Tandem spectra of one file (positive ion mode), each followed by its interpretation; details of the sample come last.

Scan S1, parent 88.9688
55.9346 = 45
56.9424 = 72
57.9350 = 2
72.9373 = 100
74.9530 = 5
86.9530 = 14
Likely inorganic or metal-containing ion. tR 34.3 min.

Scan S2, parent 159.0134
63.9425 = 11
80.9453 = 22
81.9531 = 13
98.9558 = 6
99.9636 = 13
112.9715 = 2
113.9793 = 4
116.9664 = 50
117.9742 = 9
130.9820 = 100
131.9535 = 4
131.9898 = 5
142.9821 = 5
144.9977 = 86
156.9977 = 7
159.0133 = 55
Likely inorganic or metal-containing ion. tR 34.3 min.

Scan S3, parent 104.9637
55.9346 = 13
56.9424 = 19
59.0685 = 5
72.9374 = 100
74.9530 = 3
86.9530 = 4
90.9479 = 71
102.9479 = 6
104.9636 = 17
Likely inorganic or metal-containing ion. tR 34.3 min.

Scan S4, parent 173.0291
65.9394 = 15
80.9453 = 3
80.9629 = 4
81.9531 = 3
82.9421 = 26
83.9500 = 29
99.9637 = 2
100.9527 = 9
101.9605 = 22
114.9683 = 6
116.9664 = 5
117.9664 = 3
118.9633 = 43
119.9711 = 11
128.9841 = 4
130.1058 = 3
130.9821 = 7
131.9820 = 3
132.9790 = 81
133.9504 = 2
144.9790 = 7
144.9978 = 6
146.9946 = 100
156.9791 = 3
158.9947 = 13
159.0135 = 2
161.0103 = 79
Likely inorganic or metal-containing ion. tR 34.3 min.

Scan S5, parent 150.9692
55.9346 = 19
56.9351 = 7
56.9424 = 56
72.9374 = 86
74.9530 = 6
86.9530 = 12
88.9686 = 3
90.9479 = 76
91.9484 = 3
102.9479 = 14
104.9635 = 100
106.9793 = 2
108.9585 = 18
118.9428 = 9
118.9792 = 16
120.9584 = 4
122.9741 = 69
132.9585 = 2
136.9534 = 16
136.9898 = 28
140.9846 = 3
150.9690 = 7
Likely inorganic or metal-containing ion. tR 34.3 min.

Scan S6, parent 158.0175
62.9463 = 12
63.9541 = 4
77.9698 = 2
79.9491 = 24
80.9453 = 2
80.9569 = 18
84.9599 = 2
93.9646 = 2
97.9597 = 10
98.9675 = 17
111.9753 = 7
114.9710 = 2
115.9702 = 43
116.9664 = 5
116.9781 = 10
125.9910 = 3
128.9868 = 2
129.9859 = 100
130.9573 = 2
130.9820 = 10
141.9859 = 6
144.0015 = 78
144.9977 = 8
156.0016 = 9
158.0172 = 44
Likely inorganic or metal-containing ion. tR 34.3 min.

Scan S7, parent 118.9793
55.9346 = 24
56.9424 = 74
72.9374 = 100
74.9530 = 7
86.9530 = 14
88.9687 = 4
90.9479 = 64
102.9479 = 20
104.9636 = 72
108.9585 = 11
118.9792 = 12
Likely inorganic or metal-containing ion. tR 34.3 min.

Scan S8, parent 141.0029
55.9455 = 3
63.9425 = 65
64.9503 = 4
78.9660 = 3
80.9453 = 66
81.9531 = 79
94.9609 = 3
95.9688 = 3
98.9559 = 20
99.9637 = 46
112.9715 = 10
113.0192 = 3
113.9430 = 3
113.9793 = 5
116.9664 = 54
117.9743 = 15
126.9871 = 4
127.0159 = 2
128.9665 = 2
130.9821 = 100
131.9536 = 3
Likely inorganic or metal-containing ion. tR 34.3 min.

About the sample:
Species: Mus musculus
Instrument: Orbitrap ID-X
Preparation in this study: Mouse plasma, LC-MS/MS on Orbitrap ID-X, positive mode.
This injection: method: positive mode, Orbitrap ID-X; material: plasma; treatment: Daboia russelii venom; time: 6 h
Project: Snake Metabolomics bothrops Daboia
Repository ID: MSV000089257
